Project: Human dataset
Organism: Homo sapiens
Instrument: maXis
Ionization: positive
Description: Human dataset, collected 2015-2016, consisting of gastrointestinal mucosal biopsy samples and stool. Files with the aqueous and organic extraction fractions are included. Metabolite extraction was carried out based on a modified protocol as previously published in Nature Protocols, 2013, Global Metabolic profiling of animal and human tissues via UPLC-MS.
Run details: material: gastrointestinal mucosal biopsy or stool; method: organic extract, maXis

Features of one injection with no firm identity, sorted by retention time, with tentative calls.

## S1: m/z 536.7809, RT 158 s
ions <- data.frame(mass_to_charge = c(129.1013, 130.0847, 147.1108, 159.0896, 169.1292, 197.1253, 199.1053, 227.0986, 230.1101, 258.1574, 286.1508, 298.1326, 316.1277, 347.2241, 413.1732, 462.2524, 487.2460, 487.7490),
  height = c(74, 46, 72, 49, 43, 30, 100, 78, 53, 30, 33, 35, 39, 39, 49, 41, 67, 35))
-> No formula scored well. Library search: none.

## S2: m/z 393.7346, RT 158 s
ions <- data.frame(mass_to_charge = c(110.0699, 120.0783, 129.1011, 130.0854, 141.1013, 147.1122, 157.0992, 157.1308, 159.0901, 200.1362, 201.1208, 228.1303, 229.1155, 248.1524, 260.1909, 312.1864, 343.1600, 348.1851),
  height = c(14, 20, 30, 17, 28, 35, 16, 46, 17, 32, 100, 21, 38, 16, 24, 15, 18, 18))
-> By mass alone: 147.1122 C6H15N2O2+. No formula scored well. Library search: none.

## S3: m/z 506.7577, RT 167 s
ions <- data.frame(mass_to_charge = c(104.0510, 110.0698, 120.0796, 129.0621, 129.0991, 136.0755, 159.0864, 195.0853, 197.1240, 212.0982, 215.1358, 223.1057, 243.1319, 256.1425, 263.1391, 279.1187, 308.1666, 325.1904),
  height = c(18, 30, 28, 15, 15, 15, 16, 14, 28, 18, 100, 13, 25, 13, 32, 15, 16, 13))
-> By mass alone: 136.0755 C8H10NO+, 120.0796 C8H10N+. No formula scored well. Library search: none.

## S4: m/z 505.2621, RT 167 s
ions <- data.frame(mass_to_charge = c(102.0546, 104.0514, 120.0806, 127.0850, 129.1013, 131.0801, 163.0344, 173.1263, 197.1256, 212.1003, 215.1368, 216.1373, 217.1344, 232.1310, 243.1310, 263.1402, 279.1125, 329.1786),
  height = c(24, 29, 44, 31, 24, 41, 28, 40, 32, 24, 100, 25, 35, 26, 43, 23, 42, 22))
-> By mass alone: 120.0806 C8H10N+, 102.0546 C4H8NO2+. No formula scored well. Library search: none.

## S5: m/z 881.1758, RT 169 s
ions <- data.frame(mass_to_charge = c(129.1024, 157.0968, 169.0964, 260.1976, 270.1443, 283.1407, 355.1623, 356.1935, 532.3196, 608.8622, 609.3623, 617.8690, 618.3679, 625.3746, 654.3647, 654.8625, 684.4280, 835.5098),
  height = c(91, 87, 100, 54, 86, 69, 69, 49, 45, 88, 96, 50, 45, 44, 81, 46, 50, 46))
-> By mass alone: 157.0968 C7H13N2O2+, 129.1024 C6H13N2O+. No formula scored well. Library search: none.

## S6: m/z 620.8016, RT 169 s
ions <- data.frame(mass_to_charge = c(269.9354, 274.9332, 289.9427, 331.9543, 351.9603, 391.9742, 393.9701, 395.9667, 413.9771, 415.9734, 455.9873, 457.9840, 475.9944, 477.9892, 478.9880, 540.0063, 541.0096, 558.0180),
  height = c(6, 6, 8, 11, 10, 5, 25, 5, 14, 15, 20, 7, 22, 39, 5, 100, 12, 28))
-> Reads as inorganic or metal-containing ion. (p = 0.80)

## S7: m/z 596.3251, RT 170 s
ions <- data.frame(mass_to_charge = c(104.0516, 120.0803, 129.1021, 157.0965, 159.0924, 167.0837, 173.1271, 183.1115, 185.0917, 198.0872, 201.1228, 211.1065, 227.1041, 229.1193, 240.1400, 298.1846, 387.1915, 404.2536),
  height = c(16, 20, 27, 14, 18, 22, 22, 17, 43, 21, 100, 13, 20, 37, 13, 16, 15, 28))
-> By mass alone: 129.1021 C6H13N2O+, 120.0803 C8H10N+. No formula scored well. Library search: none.

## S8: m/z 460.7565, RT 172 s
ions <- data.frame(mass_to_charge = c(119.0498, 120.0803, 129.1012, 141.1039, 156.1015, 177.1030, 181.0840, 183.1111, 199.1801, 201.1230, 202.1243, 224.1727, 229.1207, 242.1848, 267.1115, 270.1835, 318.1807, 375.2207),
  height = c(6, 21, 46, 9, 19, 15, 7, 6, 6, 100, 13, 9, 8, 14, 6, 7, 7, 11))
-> By mass alone: 156.1015 C8H14NO2+, 120.0803 C8H10N+. No formula scored well. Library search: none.
